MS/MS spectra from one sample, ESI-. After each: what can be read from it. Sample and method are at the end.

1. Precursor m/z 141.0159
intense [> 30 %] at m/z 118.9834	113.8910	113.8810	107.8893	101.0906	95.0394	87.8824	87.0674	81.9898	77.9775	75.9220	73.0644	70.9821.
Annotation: Likely inorganic or metal-containing ion. Observed at 599 s. CE 30.

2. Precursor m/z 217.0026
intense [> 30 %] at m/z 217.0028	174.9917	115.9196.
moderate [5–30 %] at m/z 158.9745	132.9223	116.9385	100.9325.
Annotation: Likely inorganic or metal-containing ion. Observed at 683 s. CE 30.

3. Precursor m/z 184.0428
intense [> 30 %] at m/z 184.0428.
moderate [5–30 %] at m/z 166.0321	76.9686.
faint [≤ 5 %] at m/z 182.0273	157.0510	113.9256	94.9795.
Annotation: Neutral losses: H2O to 166.0321. Observed at 619 s. CE 30.

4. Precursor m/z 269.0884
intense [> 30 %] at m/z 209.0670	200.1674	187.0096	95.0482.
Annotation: Neutral losses: C2H4O2 to 209.0670. Best ion formula, uncertain: C9H17O9-. Observed at 642 s. CE 30.

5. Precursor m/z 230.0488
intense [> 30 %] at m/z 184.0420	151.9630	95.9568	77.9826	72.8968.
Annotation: Likely inorganic or metal-containing ion. Observed at 583 s. CE 30.

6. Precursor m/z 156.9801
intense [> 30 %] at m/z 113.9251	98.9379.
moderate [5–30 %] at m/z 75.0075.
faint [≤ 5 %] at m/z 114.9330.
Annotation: Likely inorganic or metal-containing ion. Observed at 657 s. CE 30.

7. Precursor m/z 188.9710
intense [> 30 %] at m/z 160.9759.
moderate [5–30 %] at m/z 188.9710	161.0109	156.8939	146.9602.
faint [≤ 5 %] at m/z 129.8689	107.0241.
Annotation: Likely inorganic or metal-containing ion. Observed at 593 s. CE 30.

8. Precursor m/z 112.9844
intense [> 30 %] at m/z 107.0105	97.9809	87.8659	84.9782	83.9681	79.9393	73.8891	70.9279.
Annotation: Likely inorganic or metal-containing ion. Observed at 679 s. CE 30.

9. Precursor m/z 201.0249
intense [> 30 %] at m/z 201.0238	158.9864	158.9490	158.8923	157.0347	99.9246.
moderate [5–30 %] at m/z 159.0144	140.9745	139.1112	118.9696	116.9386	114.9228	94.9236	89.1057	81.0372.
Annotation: Likely inorganic or metal-containing ion. Observed at 603 s. CE 30.

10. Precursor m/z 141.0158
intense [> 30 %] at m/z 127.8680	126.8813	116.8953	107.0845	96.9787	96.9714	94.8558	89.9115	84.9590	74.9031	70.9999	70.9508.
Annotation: Likely inorganic or metal-containing ion. Observed at 671 s. CE 30.

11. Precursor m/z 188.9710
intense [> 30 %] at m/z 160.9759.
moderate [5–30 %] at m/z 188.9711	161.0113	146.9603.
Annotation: Likely inorganic or metal-containing ion. Observed at 647 s. CE 30.

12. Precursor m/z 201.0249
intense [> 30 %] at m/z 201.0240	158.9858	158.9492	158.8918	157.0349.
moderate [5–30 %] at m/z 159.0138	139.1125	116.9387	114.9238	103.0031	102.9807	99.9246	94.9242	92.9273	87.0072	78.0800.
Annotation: Likely inorganic or metal-containing ion. Observed at 636 s. CE 30.

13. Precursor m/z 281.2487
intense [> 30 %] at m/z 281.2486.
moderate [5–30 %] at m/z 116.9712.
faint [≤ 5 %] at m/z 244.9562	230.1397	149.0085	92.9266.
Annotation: Best ion formula, uncertain: C18H33O2-. Observed at 621 s. CE 30.

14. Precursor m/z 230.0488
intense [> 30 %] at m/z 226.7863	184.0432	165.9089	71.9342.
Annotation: Likely inorganic or metal-containing ion. Observed at 608 s. CE 30.

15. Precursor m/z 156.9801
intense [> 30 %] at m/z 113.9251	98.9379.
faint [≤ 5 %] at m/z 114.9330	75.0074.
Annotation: Likely inorganic or metal-containing ion. Observed at 590 s. CE 30.

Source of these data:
Source: Homo sapiens
MS platform: Thermo Q Exactive HF hybrid Orbitrap
Mass range: lowmz
Time: 6 days
Genotype: HADHA mutant
Treatment: fatty acid supplementation
Material: iPSC-derived cardiomyocytes
Method: reversed phase C18, negative mode
Data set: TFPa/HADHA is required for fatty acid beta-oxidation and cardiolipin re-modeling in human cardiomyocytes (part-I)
